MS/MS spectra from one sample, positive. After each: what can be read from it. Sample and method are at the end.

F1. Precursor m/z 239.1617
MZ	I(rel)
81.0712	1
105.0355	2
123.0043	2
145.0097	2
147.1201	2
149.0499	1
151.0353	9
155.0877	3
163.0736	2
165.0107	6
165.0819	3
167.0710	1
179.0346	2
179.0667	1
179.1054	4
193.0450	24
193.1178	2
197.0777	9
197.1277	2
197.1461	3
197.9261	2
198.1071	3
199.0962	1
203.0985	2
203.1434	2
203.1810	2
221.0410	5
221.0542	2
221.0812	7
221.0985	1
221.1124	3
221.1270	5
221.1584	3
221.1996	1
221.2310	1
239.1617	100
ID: The ion is C12H24NaO3+. This ion alone may not settle the call. It comes off at 13.8 min.

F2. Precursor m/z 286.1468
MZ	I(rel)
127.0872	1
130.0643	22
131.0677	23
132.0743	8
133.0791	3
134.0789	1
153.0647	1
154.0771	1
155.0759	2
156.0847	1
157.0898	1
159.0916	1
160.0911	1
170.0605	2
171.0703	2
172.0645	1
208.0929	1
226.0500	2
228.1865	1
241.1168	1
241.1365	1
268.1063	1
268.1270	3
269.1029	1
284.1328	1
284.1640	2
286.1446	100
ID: [M+H]+ of C16H17N3O2; probably cyclo(L-Trp-L-Pro), O=C1NC(Cc2c[nH]c3ccccc23)C(=O)N2CCCC12 or a near isomer. Class: Carboxylic acids and derivatives. What was isolated is the M+2 isotope of that ion. It comes off at 13.9 min.

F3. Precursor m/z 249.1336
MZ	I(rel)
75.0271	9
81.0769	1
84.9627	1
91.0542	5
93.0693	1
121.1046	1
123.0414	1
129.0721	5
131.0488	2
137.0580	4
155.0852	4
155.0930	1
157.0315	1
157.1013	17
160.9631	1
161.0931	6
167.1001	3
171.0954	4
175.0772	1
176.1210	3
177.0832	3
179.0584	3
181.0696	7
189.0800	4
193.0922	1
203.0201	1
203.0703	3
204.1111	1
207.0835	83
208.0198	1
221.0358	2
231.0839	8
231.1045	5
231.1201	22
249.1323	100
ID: Best ion formula, uncertain: C15H21OS+. It comes off at 13.7 min.
Peak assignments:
- 249.1323 C15H21OS+ (precursor)
- 231.1201 C15H19S+ (loss of H2O)
- 207.0835 C12H15OS+ (loss of C3H6)
- 181.0696 C10H13OS+ (loss of C5H8)
- 157.1013 C12H13+ (loss of C3H8OS)
- 155.0852 C12H11+ (loss of C3H10OS)
- 129.0721 C7H13S+
- 91.0542 C7H7+
- 75.0271 C3H7S+

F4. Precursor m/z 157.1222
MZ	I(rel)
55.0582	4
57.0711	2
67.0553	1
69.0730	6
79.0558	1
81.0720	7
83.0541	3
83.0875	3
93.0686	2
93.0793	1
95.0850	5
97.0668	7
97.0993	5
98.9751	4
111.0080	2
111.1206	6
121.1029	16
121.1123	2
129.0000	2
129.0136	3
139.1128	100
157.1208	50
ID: Formula candidates: C9H17O2+ (score 0.93, explains 43%). Top candidate: [M+H]+ of C9H16O2. Under C9H17O2+: fragments: 139.1128 C9H15O+, 121.1029 C9H13+, 95.0850 C7H11+. Losses from the precursor: H2O to 139.1128. It comes off at 13.8 min.

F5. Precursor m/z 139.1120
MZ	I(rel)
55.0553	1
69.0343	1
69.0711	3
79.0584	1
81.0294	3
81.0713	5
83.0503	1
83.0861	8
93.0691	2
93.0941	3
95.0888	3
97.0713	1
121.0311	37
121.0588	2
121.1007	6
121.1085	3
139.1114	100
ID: The ion is C9H15O+. A better scan would help confirm this. It comes off at 13.8 min.

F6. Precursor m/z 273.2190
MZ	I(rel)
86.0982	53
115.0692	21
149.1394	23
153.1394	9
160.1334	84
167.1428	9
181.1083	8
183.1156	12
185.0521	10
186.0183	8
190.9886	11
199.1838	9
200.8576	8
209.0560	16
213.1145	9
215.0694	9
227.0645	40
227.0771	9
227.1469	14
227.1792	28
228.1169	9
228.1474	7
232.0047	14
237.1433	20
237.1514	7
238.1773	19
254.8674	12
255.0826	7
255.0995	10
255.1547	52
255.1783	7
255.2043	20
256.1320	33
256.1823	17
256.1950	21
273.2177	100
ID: Losses from the precursor: C2H6O to 227.1792. Small ions: 153.1394 C9H17N2+, 86.0982 C5H12N+. It comes off at 13.7 min.

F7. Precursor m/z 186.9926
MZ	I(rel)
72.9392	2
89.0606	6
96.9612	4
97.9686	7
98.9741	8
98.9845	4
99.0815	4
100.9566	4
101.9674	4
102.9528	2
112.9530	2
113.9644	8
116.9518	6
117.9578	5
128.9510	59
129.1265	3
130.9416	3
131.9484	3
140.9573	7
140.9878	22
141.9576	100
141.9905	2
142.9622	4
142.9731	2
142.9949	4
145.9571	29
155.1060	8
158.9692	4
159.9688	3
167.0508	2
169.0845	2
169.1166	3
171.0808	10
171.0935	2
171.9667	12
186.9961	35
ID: Reads as inorganic or metal-containing ion. It comes off at 13.7 min.

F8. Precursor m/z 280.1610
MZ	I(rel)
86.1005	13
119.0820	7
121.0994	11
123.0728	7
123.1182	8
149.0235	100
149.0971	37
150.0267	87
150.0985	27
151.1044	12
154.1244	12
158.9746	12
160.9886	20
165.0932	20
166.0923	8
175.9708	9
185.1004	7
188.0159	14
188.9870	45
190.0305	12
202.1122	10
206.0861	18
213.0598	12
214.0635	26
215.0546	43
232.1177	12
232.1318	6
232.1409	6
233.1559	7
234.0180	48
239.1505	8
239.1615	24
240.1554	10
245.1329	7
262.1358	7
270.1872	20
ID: Losses from the precursor: C6H6 to 202.1122. Small ions: 123.1182 C9H15+. It comes off at 13.7 min.

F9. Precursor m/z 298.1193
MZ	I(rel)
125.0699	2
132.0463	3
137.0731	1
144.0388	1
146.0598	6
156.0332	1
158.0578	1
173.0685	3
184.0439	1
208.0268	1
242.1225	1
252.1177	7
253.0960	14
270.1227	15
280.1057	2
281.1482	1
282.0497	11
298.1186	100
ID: Likely formula C16H15N3O3 ([M+H]+, ion C16H16N3O3+). A better scan would help confirm this. It comes off at 13.9 min.
Peak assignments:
- 298.1186 C16H16N3O3+ (precursor)
- 270.1227 C15H16N3O2+ (loss of CO)
- 253.0960 C15H13N2O2+ (loss of CH3NO)
- 158.0578 C5H8N3O3+
- 146.0598 C9H8NO+
- 125.0699 C6H9N2O+
Ranked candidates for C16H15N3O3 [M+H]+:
- O=C1Nc2ccccc2C1=CC1NC(=O)C2CCCN2C1=O (in silico): 10%
- not listed: 90%

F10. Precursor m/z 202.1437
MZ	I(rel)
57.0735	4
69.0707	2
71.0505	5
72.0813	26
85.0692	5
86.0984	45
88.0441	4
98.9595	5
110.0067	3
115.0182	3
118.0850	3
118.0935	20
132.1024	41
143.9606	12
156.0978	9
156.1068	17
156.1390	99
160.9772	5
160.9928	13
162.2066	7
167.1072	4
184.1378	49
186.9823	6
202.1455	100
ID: Likely formula C10H19NO3 ([M+H]+, ion C10H20NO3+). A better scan would help confirm this. It comes off at 13.9 min.
Peak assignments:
- 202.1455 C10H20NO3+ (precursor)
- 156.1390 C9H18NO+ (loss of CH2O2)
- 132.1024 C6H14NO2+ (loss of C4H6O)
- 72.0813 C4H10N+
- 71.0505 C4H7O+

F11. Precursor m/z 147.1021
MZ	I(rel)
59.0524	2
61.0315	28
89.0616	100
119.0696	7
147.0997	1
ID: Best ion formula, uncertain: C7H15O3+. A better scan would help confirm this. Much of the strong signal is not assigned to this ion. It comes off at 13.7 min.

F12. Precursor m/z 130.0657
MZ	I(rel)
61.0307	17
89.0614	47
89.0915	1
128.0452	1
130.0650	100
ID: The ion is C9H8N+. May be an in-source fragment. It comes off at 13.9 min.

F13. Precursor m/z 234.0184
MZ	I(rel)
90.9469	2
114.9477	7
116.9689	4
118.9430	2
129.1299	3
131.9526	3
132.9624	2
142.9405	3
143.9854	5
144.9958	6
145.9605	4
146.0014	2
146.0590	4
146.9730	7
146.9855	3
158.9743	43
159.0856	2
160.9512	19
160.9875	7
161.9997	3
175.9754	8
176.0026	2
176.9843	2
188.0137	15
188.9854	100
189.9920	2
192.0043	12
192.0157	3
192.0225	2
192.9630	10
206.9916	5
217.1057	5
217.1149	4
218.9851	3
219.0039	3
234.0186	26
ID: Reads as inorganic or metal-containing ion. It comes off at 13.8 min.

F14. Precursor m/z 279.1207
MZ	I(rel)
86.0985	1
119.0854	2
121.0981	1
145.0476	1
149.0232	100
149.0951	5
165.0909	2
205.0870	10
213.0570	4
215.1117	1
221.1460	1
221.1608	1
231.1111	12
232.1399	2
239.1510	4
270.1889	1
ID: Best ion formula, uncertain: C13H20NaO5+. This ion alone may not settle the call. It comes off at 13.8 min.
Peak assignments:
- 205.0870 C12H13O3+ (loss of CH7NaO2)
- 149.0232 C8H5O3+

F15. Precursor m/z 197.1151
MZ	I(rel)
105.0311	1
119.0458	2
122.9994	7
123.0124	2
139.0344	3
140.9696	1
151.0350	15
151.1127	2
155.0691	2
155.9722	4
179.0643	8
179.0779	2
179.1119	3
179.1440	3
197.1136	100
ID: Best ion formula, uncertain: C9H18NaO3+. This ion alone may not settle the call. It comes off at 13.8 min.

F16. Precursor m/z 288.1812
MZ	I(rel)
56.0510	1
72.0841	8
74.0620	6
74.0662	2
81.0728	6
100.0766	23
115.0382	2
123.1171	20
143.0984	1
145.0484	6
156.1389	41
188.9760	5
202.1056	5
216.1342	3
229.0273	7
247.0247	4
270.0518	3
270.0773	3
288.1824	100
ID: Likely formula C14H25NO5 ([M+H]+, ion C14H26NO5+). A better scan would help confirm this. It comes off at 13.7 min.
Peak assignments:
- 288.1824 C14H26NO5+ (precursor)
- 156.1389 C9H18NO+
- 145.0484 C6H9O4+
- 123.1171 C9H15+
- 115.0382 C5H7O3+
- 100.0766 C5H10NO+
Ranked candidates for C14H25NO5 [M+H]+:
- COC(=O)CCC(=O)OC1CC(C)(C)N(O)C(C)(C)C1: 7%
- CC1(C)CC(OC(=O)CCCC(=O)O)CC(C)(C)N1O (in silico): 5%
- CC(CC(=O)O)C(=O)OC1CC(C)(C)N(O)C(C)(C)C1: 4%
- not listed: 84%

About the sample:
MS platform: TripleTOF 5600
Study design: Aspergillus sydowii was grown at optimal (1 M) and saturated (5.13 M) NaCl to study the metabolome under hypersaline stress. Culture supernatants were compared with their matching salt media controls without the fungus.
Run type: medium control
Method: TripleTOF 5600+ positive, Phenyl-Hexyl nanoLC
Treatment: 5.13 M NaCl
Material: culture medium
Data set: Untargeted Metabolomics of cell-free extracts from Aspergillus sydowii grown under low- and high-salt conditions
